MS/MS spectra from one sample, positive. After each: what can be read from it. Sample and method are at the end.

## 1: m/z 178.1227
picco 178.1226: 100 = precursor; picco 119.0491: 76 = C8H7O+ (loss of C3H9N); picco 58.0656: 19 = C3H8N+; picco 91.0541: 17 = C7H7+ (loss of C4H9NO); picco 88.0216: 13; picco 155.9748: 13; picco 172.9524: 8; picco 131.9743: 4; picco 128.9504: 4; picco 146.9612: 3; picco 55.0184: 2; picco 161.0600: 2; picco 132.1683: 2; picco 118.0864: 2; picco 56.9651: 2; picco 80.0223: 2; picco 120.0523: 2; picco 92.9348: 2; picco 53.9333: 1; picco 50.9441: 1
Assignment: Composition C11H16NO+; not identified further. A better scan would help confirm this. Eluted at 3.6 min.
Structure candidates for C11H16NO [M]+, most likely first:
(2-formylphenyl)methyl-trimethylazanium, C[N+](C)(C)Cc1ccccc1C=O: 0.30
(3-formylphenyl)methyl-trimethylazanium, C[N+](C)(C)Cc1cccc(C=O)c1: 0.25
trimethyl(phenacyl)azanium, C[N+](C)(C)CC(=O)c1ccccc1: 0.09
(4-formylphenyl)methyl-trimethylazanium, C[N+](C)(C)Cc1ccc(C=O)cc1: 0.07
none of these: 0.29

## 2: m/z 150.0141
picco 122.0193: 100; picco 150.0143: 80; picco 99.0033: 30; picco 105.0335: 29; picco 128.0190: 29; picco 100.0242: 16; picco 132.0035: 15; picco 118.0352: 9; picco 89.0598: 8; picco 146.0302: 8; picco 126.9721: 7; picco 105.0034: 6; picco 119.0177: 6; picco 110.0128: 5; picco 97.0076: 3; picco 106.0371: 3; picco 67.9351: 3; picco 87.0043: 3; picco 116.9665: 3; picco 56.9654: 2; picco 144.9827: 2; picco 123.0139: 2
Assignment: Reads as magnesium adduct ion (MgC4H7O3Na+). Eluted at 3.6 min.

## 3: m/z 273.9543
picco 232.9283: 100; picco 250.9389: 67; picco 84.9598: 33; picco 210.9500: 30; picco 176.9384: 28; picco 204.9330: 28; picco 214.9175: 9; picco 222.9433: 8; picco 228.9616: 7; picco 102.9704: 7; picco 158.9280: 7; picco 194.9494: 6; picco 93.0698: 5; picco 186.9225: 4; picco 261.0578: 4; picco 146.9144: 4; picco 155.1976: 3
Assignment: Reads as inorganic or metal-containing ion. Eluted at 3.6 min.

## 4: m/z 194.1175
picco 194.1175: 100 = precursor; picco 135.0440: 55 = C8H7O2+ (loss of C3H9N); picco 58.0656: 16 = C3H8N+; picco 89.0598: 3; picco 107.0490: 3 = C7H7O+ (loss of C4H9NO); picco 136.0474: 2; picco 170.9730: 1; picco 138.0661: 1; picco 133.0859: 1
Assignment: Tentatively (4-carboxyphenyl)methyl-trimethylazanium, C[N+](C)(C)Cc1ccc(C(=O)O)cc1 (C11H16NO2, [M]+). Eluted at 3.6 min.
Structure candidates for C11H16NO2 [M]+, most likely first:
(4-carboxyphenyl)methyl-trimethylazanium, C[N+](C)(C)Cc1ccc(C(=O)O)cc1: 0.58
(3-carboxyphenyl)methyl-trimethylazanium, C[N+](C)(C)Cc1cccc(C(=O)O)c1: 0.06
none of these: 0.36

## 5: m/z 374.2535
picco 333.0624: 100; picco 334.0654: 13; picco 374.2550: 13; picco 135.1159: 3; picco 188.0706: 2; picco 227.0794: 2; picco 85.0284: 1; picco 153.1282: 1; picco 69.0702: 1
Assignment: Tentative composition C19H36NO6+. The call may need more than this one scan. Some main peaks are unassigned, so the spectrum may be mixed. Eluted at 3.6 min.

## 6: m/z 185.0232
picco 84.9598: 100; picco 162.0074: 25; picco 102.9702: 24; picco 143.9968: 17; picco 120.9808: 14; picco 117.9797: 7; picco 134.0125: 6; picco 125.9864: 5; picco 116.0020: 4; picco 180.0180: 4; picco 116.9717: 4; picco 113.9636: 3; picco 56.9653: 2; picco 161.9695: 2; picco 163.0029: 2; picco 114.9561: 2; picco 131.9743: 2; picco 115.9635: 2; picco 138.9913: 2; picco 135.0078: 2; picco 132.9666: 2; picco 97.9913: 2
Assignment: Reads as calcium adduct ion (CaC5H9N2O3+). Eluted at 3.6 min.

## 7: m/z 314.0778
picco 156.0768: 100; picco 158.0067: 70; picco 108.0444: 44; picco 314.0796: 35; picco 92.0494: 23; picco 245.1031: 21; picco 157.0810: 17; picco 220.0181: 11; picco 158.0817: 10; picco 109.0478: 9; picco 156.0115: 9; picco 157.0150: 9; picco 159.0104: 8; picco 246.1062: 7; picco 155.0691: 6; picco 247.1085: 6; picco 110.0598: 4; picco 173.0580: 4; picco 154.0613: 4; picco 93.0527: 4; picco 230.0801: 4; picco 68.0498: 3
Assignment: By mass alone: 158.0817 C7H12NO3+, 156.0768 C6H10N3O2+, 108.0444 C6H6NO+, 92.0494 C6H6N+. Eluted at 3.6 min.

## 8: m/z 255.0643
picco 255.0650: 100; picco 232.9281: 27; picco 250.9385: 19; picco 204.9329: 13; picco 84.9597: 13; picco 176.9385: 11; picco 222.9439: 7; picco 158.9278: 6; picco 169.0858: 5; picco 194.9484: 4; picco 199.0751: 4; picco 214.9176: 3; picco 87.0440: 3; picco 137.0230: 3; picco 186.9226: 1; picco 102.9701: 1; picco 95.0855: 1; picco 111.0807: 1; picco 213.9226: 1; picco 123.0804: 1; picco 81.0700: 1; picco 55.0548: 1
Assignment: Reads as inorganic or metal-containing ion. Eluted at 3.6 min.

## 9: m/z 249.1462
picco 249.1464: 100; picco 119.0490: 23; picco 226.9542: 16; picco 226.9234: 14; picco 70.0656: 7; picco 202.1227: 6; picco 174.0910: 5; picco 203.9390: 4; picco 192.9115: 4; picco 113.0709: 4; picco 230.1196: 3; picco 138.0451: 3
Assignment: Reads as inorganic or metal-containing ion. A better scan would help confirm this. Eluted at 3.7 min.

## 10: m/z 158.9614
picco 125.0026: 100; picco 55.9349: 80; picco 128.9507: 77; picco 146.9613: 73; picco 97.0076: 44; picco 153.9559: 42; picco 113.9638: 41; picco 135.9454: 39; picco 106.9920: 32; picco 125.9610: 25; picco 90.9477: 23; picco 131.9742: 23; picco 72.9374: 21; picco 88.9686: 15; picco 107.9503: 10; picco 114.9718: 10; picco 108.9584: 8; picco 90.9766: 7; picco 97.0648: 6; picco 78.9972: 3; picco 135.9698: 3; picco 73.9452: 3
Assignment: Reads as inorganic or metal-containing ion. Eluted at 3.7 min.

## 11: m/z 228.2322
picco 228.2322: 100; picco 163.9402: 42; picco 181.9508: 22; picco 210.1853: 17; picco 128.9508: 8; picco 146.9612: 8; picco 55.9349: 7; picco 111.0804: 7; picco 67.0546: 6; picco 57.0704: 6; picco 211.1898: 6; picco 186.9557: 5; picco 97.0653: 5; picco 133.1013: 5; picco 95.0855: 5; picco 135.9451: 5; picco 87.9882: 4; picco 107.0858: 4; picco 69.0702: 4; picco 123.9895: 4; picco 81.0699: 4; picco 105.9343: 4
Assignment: Reads as inorganic or metal-containing ion. A better scan would help confirm this. Eluted at 3.7 min.

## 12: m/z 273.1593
picco 158.0966: 100 = C11H12N+; picco 70.0654: 67 = C4H8N+; picco 116.0706: 48 = C5H10NO2+; picco 273.1596: 43 = precursor; picco 210.1276: 29 = C15H16N+ (loss of CH5NO2); picco 164.9999: 22; picco 232.9283: 15; picco 250.9388: 12; picco 250.0162: 12; picco 232.0057: 8; picco 238.1224: 7 = C16H16NO+ (loss of H2O + NH3); picco 204.9337: 5; picco 159.1006: 5; picco 84.9597: 5; picco 176.9381: 4; picco 227.0003: 4; picco 237.1391: 3; picco 196.9895: 3; picco 222.9439: 3; picco 113.9633: 3; picco 208.9550: 2; picco 228.1391: 1
Assignment: Tentative composition C16H21N2O2+. Eluted at 3.7 min.

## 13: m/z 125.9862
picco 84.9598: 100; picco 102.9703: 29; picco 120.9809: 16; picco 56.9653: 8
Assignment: Reads as calcium adduct ion (CaC3H4NO2+). Eluted at 3.7 min.

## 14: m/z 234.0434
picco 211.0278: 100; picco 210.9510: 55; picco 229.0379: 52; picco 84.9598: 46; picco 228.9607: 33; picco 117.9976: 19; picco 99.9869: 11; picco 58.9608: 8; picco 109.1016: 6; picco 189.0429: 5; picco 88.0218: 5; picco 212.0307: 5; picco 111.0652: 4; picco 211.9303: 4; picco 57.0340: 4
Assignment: Reads as calcium adduct ion (CaC10H12NO3+). A better scan would help confirm this. Eluted at 3.7 min.

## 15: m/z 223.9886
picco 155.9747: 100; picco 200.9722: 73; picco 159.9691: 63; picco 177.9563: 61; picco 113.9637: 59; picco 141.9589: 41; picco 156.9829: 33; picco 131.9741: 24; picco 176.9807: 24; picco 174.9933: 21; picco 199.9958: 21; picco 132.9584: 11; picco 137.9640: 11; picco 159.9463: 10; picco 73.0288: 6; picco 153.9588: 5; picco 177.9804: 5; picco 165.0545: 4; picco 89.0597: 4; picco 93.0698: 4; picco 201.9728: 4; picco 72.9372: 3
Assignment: Reads as inorganic or metal-containing ion. Eluted at 3.7 min.
